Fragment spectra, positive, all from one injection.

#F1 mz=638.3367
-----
1) 223.052;76 [C11H12O3P+]
2) 271.206;80 [C19H27O+]
3) 279.115;99
4) 335.177;132
5) 453.122;141 [C21H27O7P2+]
6) 509.182;358 [C25H35O7P2+]
7) 565.245;376 [C29H43O7P2+ (loss of C4H11N)]
8) 621.305;1000
9) 638.331;131 [C33H54NO7P2+ precursor]
-----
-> Ion formula probably C33H54NO7P2+. Observed at 4.8 min.
Ranked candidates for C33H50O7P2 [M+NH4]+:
CC(C)(C)c1ccc(OP2OCC3(CO2)COP(=O)(Oc2ccc(C(C)(C)C)cc2C(C)(C)C)OC3)c(C(C)(C)C)c1, p=0.39
none of these, p=0.61

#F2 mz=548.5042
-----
1) 107.049;164 [C7H7O+]
2) 149.059;478 [C9H9O2+]
3) 163.112;69 [C11H15O+]
4) 167.070;249 [C9H11O3+]
5) 419.351;832 [C27H47O3+]
6) 475.414;1000 [C31H55O3+ (loss of C4H11N)]
7) 531.475;147 [C35H63O3+ (loss of NH3)]
8) 548.502;636 [C35H66NO3+ precursor]
-----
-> Tentatively Irganox 1076, CCCCCCCCCCCCCCCCCCOC(=O)CCc1cc(C(C)(C)C)c(O)c(C(C)(C)C)c1 or a related isomer (C35H62O3, [M+NH4]+). Class: Fatty Acyls. Observed at 8.3 min.
Ranked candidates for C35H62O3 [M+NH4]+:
Irganox 1076, CCCCCCCCCCCCCCCCCCOC(=O)CCc1cc(C(C)(C)C)c(O)c(C(C)(C)C)c1, p=0.53
octadecyl 3-(2,3-ditert-butyl-4-hydroxyphenyl)propanoate, CCCCCCCCCCCCCCCCCCOC(=O)CCc1ccc(O)c(C(C)(C)C)c1C(C)(C)C, p=0.03
none of these, p=0.44

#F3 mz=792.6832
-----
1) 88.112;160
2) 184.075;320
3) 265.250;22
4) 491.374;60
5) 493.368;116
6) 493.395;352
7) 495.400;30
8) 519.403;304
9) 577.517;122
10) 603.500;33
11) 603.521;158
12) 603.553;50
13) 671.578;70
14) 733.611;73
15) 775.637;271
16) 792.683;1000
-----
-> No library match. No formula scored well. Neutral losses: C3H9N to 733.611. Low-mass fragments fit 88.112 C5H14N+. Observed at 8.6 min.

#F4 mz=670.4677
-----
1) 105.069;41 [C8H9+]
2) 119.085;258 [C9H11+]
3) 135.080;68 [C9H11O+]
4) 239.236;211 [C16H31O+]
5) 299.136;92
6) 367.290;92
7) 385.291;500
8) 501.354;227 [C31H49O5+]
9) 519.332;97 [C30H47O7+]
10) 519.367;498 [C31H51O6+]
11) 533.357;62
12) 583.246;320
13) 653.388;233
14) 653.441;999 [C40H61O7+ (loss of NH3)]
15) 670.468;1000 [C40H64NO7+ precursor]
-----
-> Ion formula probably C40H64NO7+. Observed at 5.1 min.

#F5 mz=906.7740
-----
1) 277.216;27 [C18H29O2+]
2) 294.217;13
3) 467.373;40 [C28H51O5+]
4) 491.379;18
5) 493.390;57 [C30H53O5+]
6) 507.403;58 [C31H55O5+]
7) 533.422;83 [C33H57O5+]
8) 577.518;286 [C37H69O4+]
9) 578.521;38
10) 579.526;43
11) 589.481;133 [C37H65O5+]
12) 605.479;17 [C37H65O6+]
13) 606.481;43
14) 607.484;64 [C36H65NO6+•]
15) 615.497;196
16) 632.497;59 [C39H68O6+•]
17) 633.494;78 [C38H67NO6+•]
18) 747.619;24
19) 853.723;57 [C55H97O6+ (loss of 2 H2O + NH3)]
20) 871.733;202 [C55H99O7+ (loss of H2O + NH3)]
21) 889.733;32
22) 906.769;1000 [C55H104NO8+ precursor]
-----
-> Ion formula probably C55H104NO8+. Observed at 9.0 min.

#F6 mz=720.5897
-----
1) 184.075;49 [C12H10NO+]
2) 317.210;62 [C20H29O3+]
3) 335.221;121 [C20H31O4+]
4) 369.352;1000 [C27H45+]
5) 579.526;72
6) 605.540;44
7) 703.559;137
-----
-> Tentatively CCCCCC(O)C=CC1C(=O)C=CC1CC=CCCCC(=O)OC1CCC2(C)C(=CCC3C2CCC2(C)C(C(C)CCCC(C)C)CCC32)C1 (C47H74O4, [M+NH4]+). Class: Steroids and steroid derivatives. Observed at 8.8 min.
Ranked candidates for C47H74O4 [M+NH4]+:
CCCCCC(O)C=CC1C(=O)C=CC1CC=CCCCC(=O)OC1CCC2(C)C(=CCC3C2CCC2(C)C(C(C)CCCC(C)C)CCC32)C1, p=0.61
none of these, p=0.39

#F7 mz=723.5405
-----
1) 540.474;203
2) 664.465;295 [C36H68NNaO6P+ (loss of C3H9N)]
3) 723.539;1000 [C39H77N2NaO6P+ precursor]
-----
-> A weak lead: SM 34:2;O2, C39H77N2O6P, [M+Na]+. Observed at 5.6 min.

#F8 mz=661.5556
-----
1) 175.145;44
2) 277.214;76 [C18H29O2+]
3) 295.228;43 [C18H31O3+]
4) 346.333;112
5) 360.351;156
6) 367.332;157
7) 369.352;793 [C27H45+]
8) 381.313;803 [C27H41O+]
9) 383.330;109 [C27H43O+]
10) 626.612;1000
11) 634.647;76
12) 661.553;821 [C45H73O3+ precursor]
-----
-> Ion formula probably C45H73O3+. Class: Steroids and steroid derivatives. Observed at 9.0 min.

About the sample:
Species: Homo sapiens
Study design: Lipidomics of retinal exudates in Coats disease, comparing subretinal fluid and cyst/blood-derived material with plasma from patients and a control. Pooled plasma, lipid standards and experiment pools serve as quality and reference samples.
Sample: clinical group: Coats disease
Title: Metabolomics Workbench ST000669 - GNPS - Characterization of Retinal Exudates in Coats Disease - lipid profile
Tags: Metabolomics Workbench, ST000669, MS analysis
Accession: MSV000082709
